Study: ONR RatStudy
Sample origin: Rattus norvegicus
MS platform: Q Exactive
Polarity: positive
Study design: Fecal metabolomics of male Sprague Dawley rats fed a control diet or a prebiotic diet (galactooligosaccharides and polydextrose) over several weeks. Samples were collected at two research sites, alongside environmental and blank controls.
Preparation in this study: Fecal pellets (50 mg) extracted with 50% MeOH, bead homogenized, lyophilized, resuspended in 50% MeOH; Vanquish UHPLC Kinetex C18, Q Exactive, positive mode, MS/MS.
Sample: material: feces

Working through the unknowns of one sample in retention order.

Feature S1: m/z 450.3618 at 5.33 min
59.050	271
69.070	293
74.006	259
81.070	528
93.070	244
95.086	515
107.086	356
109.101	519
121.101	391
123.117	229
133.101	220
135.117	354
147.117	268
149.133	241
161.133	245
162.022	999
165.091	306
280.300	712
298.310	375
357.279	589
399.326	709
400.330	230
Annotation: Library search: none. No confident formula. Fragments with one fitting formula: 161.133 C12H17+, 149.133 C11H17+, 147.117 C11H15+, 135.117 C10H15+, 133.101 C10H13+, 123.117 C9H15+, 121.101 C9H13+, 109.101 C8H13+, 107.086 C8H11+, 95.086 C7H11+, 93.070 C7H9+, 81.070 C6H9+, 69.070 C5H9+, 59.050 C3H7O+.

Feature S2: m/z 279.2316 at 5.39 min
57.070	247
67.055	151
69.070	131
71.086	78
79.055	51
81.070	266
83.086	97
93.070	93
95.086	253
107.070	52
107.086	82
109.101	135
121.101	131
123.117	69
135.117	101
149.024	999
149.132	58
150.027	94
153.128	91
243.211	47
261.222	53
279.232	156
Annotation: Ion formula C18H31O2+; adduct and structure open.
Annotated peaks: m/z 57.070 C4H9+ | m/z 67.055 C5H7+ | m/z 69.070 C5H9+ | m/z 71.086 C5H11+ | m/z 79.055 C6H7+ | m/z 81.070 C6H9+ | m/z 83.086 C6H11+ | m/z 93.070 C7H9+ | m/z 95.086 C7H11+ | m/z 107.086 C8H11+ | m/z 109.101 C8H13+ | m/z 121.101 C9H13+ | m/z 123.117 C9H15+ | m/z 135.117 C10H15+ | m/z 149.132 C11H17+ | m/z 153.128 C10H17O+ | m/z 243.211 C18H27+ | m/z 261.222 C18H29O+ | m/z 279.232 C18H31O2+ (precursor)

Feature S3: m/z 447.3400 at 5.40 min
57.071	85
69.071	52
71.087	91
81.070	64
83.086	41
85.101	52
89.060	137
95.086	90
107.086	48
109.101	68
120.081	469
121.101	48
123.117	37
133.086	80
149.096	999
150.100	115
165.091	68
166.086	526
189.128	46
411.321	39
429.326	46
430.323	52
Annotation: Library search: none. No confident formula. Fragments with one fitting formula: 149.096 C10H13O+, 120.081 C8H10N+, 109.101 C8H13+, 95.086 C7H11+, 89.060 C4H9O2+, 85.101 C6H13+, 81.070 C6H9+.

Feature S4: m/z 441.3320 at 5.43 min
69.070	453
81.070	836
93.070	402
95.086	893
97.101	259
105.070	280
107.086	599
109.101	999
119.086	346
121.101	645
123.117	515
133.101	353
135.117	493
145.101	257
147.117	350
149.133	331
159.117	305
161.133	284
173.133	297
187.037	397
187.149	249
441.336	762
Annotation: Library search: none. Formula candidates: C24H45N2O5+ (score 0.60, explains 95%). If C24H45N2O5+: fragment formulas: 187.149 C14H19+, 173.133 C13H17+, 161.133 C12H17+, 159.117 C12H15+, 149.133 C11H17+, 147.117 C11H15+, 145.101 C11H13+, 135.117 C10H15+, 133.101 C10H13+, 123.117 C9H15+, 121.101 C9H13+, 119.086 C9H11+, 109.101 C8H13+, 107.086 C8H11+, 105.070 C8H9+, 97.101 C7H13+, 95.086 C7H11+, 93.070 C7H9+, 81.070 C6H9+, 69.070 C5H9+.

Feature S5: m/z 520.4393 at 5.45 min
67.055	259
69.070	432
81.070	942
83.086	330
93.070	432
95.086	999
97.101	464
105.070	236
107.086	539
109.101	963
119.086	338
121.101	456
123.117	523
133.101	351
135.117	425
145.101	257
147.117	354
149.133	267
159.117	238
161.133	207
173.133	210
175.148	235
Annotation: Ion formula probably C32H58NO4+. A better scan would help confirm this.
Annotated peaks: m/z 67.055 C5H7+ | m/z 69.070 C5H9+ | m/z 81.070 C6H9+ | m/z 83.086 C6H11+ | m/z 93.070 C7H9+ | m/z 95.086 C7H11+ | m/z 97.101 C7H13+ | m/z 105.070 C8H9+ | m/z 107.086 C8H11+ | m/z 109.101 C8H13+ | m/z 119.086 C9H11+ | m/z 121.101 C9H13+ | m/z 123.117 C9H15+ | m/z 133.101 C10H13+ | m/z 135.117 C10H15+ | m/z 145.101 C11H13+ | m/z 147.117 C11H15+ | m/z 149.133 C11H17+ | m/z 159.117 C12H15+ | m/z 161.133 C12H17+ | m/z 173.133 C13H17+ | m/z 175.148 C13H19+

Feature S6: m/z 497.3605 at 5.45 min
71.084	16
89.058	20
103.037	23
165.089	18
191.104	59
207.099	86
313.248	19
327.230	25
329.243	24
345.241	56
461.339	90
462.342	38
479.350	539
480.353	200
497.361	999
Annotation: Ion formula probably C30H50NaO4+.
Annotated peaks: m/z 191.104 C10H16NaO2+ | m/z 207.099 C10H16NaO3+ | m/z 327.230 C20H32NaO2+ | m/z 345.241 C20H34NaO3+ | m/z 479.350 C30H48NaO3+ | m/z 497.361 C30H50NaO4+ (precursor)
Chance of each structure for C30H50O4 [M+Na]+: CC(C)=CCCC(C)=CCCC(C)=CCCC=C(C)CCC=C(C)CCC=C(CO)C(O)(O)O (9%) | CC(C)=CCCC(C)=CC(O)CC(C)=CCCC1(C)C(CCCO)C(=C(C)C=O)CCC1(C)O (8%) | CC(C)=CCCC(C)=CC(OC1(O)CC2CCC1(C)C2(C)C)OC1(O)CC2CCC1(C)C2(C)C (3%) | not listed (80%)

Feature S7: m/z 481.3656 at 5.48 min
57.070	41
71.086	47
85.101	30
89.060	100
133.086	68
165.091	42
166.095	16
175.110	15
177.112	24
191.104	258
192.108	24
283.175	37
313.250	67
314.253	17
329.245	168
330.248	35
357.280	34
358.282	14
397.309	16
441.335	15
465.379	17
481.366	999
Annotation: Likely formula C30H50O3 ([M+Na]+, ion C30H50NaO3+).
Annotated peaks: m/z 57.070 C4H9+ | m/z 71.086 C5H11+ | m/z 85.101 C6H13+ | m/z 165.091 C10H13O2+ | m/z 175.110 C10H16NaO+ | m/z 191.104 C10H16NaO2+ | m/z 313.250 C20H34NaO+ | m/z 329.245 C20H34NaO2+ | m/z 357.280 C24H37O2+ | m/z 481.366 C30H50NaO3+ (precursor)

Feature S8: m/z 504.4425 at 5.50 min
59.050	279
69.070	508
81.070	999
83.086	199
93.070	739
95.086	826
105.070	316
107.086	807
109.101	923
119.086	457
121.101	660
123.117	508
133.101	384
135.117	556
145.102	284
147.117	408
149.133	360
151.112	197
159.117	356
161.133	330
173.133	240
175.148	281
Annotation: Likely formula C32H54O3 ([M+NH4]+, ion C32H58NO3+).
Annotated peaks: m/z 59.050 C3H7O+ | m/z 69.070 C5H9+ | m/z 81.070 C6H9+ | m/z 83.086 C6H11+ | m/z 93.070 C7H9+ | m/z 95.086 C7H11+ | m/z 105.070 C8H9+ | m/z 107.086 C8H11+ | m/z 109.101 C8H13+ | m/z 119.086 C9H11+ | m/z 121.101 C9H13+ | m/z 123.117 C9H15+ | m/z 133.101 C10H13+ | m/z 135.117 C10H15+ | m/z 145.102 C11H13+ | m/z 147.117 C11H15+ | m/z 149.133 C11H17+ | m/z 151.112 C10H15O+ | m/z 159.117 C12H15+ | m/z 161.133 C12H17+ | m/z 173.133 C13H17+ | m/z 175.148 C13H19+

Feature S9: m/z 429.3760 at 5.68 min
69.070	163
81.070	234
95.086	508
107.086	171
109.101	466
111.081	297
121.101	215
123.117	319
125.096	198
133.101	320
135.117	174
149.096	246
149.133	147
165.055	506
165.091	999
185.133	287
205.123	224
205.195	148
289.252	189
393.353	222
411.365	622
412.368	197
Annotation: Likely formula C29H48O2 ([M+H]+, ion C29H49O2+). Likely class: Steroids and steroid derivatives.
Annotated peaks: m/z 69.070 C5H9+ | m/z 81.070 C6H9+ | m/z 95.086 C7H11+ | m/z 107.086 C8H11+ | m/z 109.101 C8H13+ | m/z 111.081 C7H11O+ | m/z 121.101 C9H13+ | m/z 123.117 C9H15+ | m/z 125.096 C8H13O+ | m/z 133.101 C10H13+ | m/z 135.117 C10H15+ | m/z 149.096 C10H13O+ | m/z 149.133 C11H17+ | m/z 165.091 C10H13O2+ | m/z 185.133 C14H17+ | m/z 205.123 C13H17O2+ | m/z 205.195 C15H25+ | m/z 289.252 C20H33O+ | m/z 393.353 C29H45+ | m/z 411.365 C29H47O+

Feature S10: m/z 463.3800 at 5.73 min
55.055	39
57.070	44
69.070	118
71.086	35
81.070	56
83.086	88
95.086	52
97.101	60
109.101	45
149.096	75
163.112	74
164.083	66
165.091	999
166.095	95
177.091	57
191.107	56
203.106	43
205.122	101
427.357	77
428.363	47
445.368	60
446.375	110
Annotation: [M+H]+ of C29H50O4; a weak lead is Cc1c(C)c2c(c(C)c1O)CCC(C)(CCCC(C)CCCC(C)(O)CCCC(C)(C)O)O2 or something close to it.
Annotated peaks: m/z 57.070 C4H9+ | m/z 69.070 C5H9+ | m/z 81.070 C6H9+ | m/z 83.086 C6H11+ | m/z 95.086 C7H11+ | m/z 97.101 C7H13+ | m/z 109.101 C8H13+ | m/z 149.096 C10H13O+ | m/z 163.112 C11H15O+ | m/z 165.091 C10H13O2+ | m/z 177.091 C11H13O2+ | m/z 191.107 C12H15O2+ | m/z 203.106 C13H15O2+ | m/z 205.122 C13H17O2+ | m/z 427.357 C29H47O2+ | m/z 445.368 C29H49O3+ | m/z 446.375 C29H50O3+•
Chance of each structure for C29H50O4 [M+H]+: Cc1c(C)c2c(c(C)c1O)CCC(C)(CCCC(C)CCCC(C)(O)CCCC(C)(C)O)O2 (15%) | Cc1c(C)c2c(c(C)c1O)CCC(C)(CCCC(C)CC(O)CC(C)CCCC(C)(C)O)O2 (5%) | not listed (80%)

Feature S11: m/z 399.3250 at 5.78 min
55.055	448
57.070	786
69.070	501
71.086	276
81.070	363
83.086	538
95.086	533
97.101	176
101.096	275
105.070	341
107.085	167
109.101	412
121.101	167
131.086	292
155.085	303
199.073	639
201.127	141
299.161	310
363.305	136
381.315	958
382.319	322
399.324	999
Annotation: Ion formula probably C27H43O2+.
Annotated peaks: m/z 55.055 C4H7+ | m/z 57.070 C4H9+ | m/z 69.070 C5H9+ | m/z 71.086 C5H11+ | m/z 81.070 C6H9+ | m/z 83.086 C6H11+ | m/z 95.086 C7H11+ | m/z 97.101 C7H13+ | m/z 101.096 C6H13O+ | m/z 105.070 C8H9+ | m/z 107.085 C8H11+ | m/z 109.101 C8H13+ | m/z 121.101 C9H13+ | m/z 131.086 C10H11+ | m/z 155.085 C12H11+ | m/z 201.127 C14H17O+ | m/z 363.305 C27H39+ | m/z 381.315 C27H41O+ | m/z 399.324 C27H43O2+ (precursor)
Chance of each structure: CC(C)CCCC(C)C1CCC2C3CC(=O)C4CC(=O)C=CC4(C)C3CCC12C as [M+H]+ (10%) | CC(C)CCCC(C)C1CCC2C3=CC=C4CC(O)C5OC5C4(C)C3CCC21C as [M+H]+ (5%) | C=C1CCC(O)C(O)C1=CC=C1CCCC2(C)C1CCC2C(C)CCCC(C)(C)O as [M+H-H2O]+ (4%) | not listed (81%)

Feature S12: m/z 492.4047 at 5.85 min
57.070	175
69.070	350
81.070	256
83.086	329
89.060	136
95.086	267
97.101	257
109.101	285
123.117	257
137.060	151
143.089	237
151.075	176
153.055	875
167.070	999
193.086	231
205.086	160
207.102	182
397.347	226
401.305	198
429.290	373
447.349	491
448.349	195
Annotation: Ion formula probably C30H54NO4+.
Annotated peaks: m/z 57.070 C4H9+ | m/z 69.070 C5H9+ | m/z 81.070 C6H9+ | m/z 83.086 C6H11+ | m/z 95.086 C7H11+ | m/z 97.101 C7H13+ | m/z 109.101 C8H13+ | m/z 123.117 C9H15+ | m/z 137.060 C8H9O2+ | m/z 151.075 C9H11O2+ | m/z 153.055 C8H9O3+ | m/z 167.070 C9H11O3+ | m/z 193.086 C11H13O3+ | m/z 205.086 C12H13O3+ | m/z 207.102 C12H15O3+ | m/z 397.347 C28H45O+ | m/z 447.349 C28H47O4+
Chance of each structure for C30H50O4 [M+NH4]+: CC(=O)OC1CCC2(C)C(CCC3C4CCC(C(C)CCC(C)C(C)C)C4(C)CC(=O)C32O)C1 (5%) | CCOC(=O)OC1CCC2(C)C3CCC4(C)C(C(C)CCCC(C)C)CCC4C3CC3OC32C1 (5%) | not listed (90%)

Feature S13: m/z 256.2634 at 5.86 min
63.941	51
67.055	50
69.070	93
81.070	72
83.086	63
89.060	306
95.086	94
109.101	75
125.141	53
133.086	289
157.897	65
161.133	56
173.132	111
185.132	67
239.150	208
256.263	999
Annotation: Ion formula probably C16H34NO+. A better scan would help confirm this.

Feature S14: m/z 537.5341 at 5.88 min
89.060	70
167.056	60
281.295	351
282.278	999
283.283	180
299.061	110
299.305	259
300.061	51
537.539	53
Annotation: [M+H]+ of C34H68N2O2; probably N-[2-(hexadecanoylamino)ethyl]hexadecanamide, CCCCCCCCCCCCCCCC(=O)NCCNC(=O)CCCCCCCCCCCCCCC or a near isomer. Likely class: Fatty Acyls.
Annotated peaks: m/z 281.295 C18H37N2+ | m/z 282.278 C18H36NO+ | m/z 299.305 C18H39N2O+ | m/z 537.539 C34H69N2O2+ (precursor)
Chance of each structure for C34H68N2O2 [M+H]+: N-[2-(hexadecanoylamino)ethyl]hexadecanamide, CCCCCCCCCCCCCCCC(=O)NCCNC(=O)CCCCCCCCCCCCCCC (71%) | 2-hexyl-N-[2-(2-hexyldecanoylamino)ethyl]decanamide, CCCCCCCCC(CCCCCC)C(=O)NCCNC(=O)C(CCCCCC)CCCCCCCC (4%) | not listed (25%)

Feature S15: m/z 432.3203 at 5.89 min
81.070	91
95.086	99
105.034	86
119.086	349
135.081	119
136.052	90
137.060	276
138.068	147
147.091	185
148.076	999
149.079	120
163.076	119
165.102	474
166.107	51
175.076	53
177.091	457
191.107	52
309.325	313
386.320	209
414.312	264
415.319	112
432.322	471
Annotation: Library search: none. Formula candidates: C25H42N3O3+ (score 0.55, explains 95%). The first would be C25H41N3O3 as [M+H]+. If C25H42N3O3+: assigned ions: 414.312 C25H40N3O2+, 191.107 C12H15O2+, 177.091 C11H13O2+, 175.076 C11H11O2+, 165.102 C9H13N2O+, 163.076 C10H11O2+, 148.076 C9H10NO+, 147.091 C9H11N2+, 137.060 C8H9O2+, 135.081 C9H11O+, 119.086 C9H11+, 105.034 C7H5O+, 95.086 C7H11+, 81.070 C6H9+.

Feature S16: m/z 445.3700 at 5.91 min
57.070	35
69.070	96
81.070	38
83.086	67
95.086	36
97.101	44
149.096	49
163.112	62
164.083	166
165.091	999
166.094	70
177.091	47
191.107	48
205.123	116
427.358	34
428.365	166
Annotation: Likely formula C29H48O3 ([M+H]+, ion C29H49O3+).
Annotated peaks: m/z 69.070 C5H9+ | m/z 83.086 C6H11+ | m/z 97.101 C7H13+ | m/z 149.096 C10H13O+ | m/z 163.112 C11H15O+ | m/z 164.083 C10H12O2+• | m/z 165.091 C10H13O2+ | m/z 177.091 C11H13O2+ | m/z 191.107 C12H15O2+ | m/z 205.123 C13H17O2+ | m/z 428.365 C29H48O2+•
Chance of each structure for C29H48O3 [M+H]+: Cc1c(C)c2c(c(C)c1O)CC(=O)C(C)(CCCC(C)CCCC(C)CCCC(C)C)O2 (17%) | Cc1c(C)c2c(c(C)c1O)CCC(C)(CCCC(C)CCCC(C)CCCC1(C)CO1)O2 (in silico) (6%) | not listed (77%)

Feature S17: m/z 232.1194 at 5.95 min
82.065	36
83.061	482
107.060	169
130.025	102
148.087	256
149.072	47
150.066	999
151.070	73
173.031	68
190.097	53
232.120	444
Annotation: Likely formula C11H13N5O ([M+H]+, ion C11H14N5O+).
Annotated peaks: m/z 83.061 C4H7N2+ | m/z 107.060 C6H7N2+ | m/z 148.087 C8H10N3+ | m/z 149.072 C8H9N2O+ | m/z 150.066 C7H8N3O+ | m/z 190.097 C10H12N3O+ | m/z 232.120 C11H14N5O+ (precursor)

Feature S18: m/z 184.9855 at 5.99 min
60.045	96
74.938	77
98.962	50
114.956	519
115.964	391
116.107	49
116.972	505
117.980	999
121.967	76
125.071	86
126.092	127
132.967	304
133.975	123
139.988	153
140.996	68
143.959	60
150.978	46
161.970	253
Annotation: Reads as inorganic or metal-containing ion.

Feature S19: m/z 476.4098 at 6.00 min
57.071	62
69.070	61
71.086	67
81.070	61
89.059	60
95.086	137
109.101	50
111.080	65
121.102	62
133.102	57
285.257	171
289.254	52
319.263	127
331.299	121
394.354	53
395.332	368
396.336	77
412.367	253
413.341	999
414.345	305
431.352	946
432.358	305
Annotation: Ion formula probably C30H54NO3+.
Annotated peaks: m/z 57.071 C4H9+ | m/z 69.070 C5H9+ | m/z 71.086 C5H11+ | m/z 81.070 C6H9+ | m/z 95.086 C7H11+ | m/z 109.101 C8H13+ | m/z 111.080 C7H11O+ | m/z 121.102 C9H13+ | m/z 133.102 C10H13+ | m/z 285.257 C21H33+ | m/z 289.254 C20H33O+ | m/z 319.263 C21H35O2+ | m/z 331.299 C23H39O+ | m/z 395.332 C28H43O+ | m/z 413.341 C28H45O2+ | m/z 431.352 C28H47O3+

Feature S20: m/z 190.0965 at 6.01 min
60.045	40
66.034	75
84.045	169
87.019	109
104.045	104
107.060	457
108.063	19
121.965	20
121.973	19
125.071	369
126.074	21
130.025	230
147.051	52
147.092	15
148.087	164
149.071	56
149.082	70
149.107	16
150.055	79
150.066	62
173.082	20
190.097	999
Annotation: Ion formula probably C10H12N3O+. A better scan would help confirm this.
Annotated peaks: m/z 60.045 C2H6NO+ | m/z 66.034 C4H4N+ | m/z 84.045 C4H6NO+ | m/z 107.060 C6H7N2+ | m/z 125.071 C6H9N2O+ | m/z 148.087 C8H10N3+ | m/z 149.071 C8H9N2O+ | m/z 150.066 C7H8N3O+ | m/z 190.097 C10H12N3O+ (precursor)
Chance of each structure for C10H11N3O [M+H]+: Cc1cc(C)n2c(=O)cc(C)nc2n1 (in silico) (14%) | not listed (86%)

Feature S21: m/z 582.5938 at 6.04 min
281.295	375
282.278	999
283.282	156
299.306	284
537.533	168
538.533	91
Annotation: [M+NH4]+ of C36H72N2O2; probably N-[2-(hexadecanoylamino)ethyl]octadecanamide, CCCCCCCCCCCCCCCCCC(=O)NCCNC(=O)CCCCCCCCCCCCCCC or a near isomer.
Annotated peaks: m/z 281.295 C18H37N2+ | m/z 282.278 C18H36NO+ | m/z 299.306 C18H39N2O+ | m/z 537.533 C34H69N2O2+ | m/z 538.533 C33H68N3O2+
Chance of each structure for C36H72N2O2 [M+NH4]+: N-[2-(hexadecanoylamino)ethyl]octadecanamide, CCCCCCCCCCCCCCCCCC(=O)NCCNC(=O)CCCCCCCCCCCCCCC (72%) | not listed (28%)

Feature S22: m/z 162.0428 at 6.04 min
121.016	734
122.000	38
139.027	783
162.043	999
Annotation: Probably not a sample metabolite as such: calcium adduct ion, CaC2H10N4O2+.
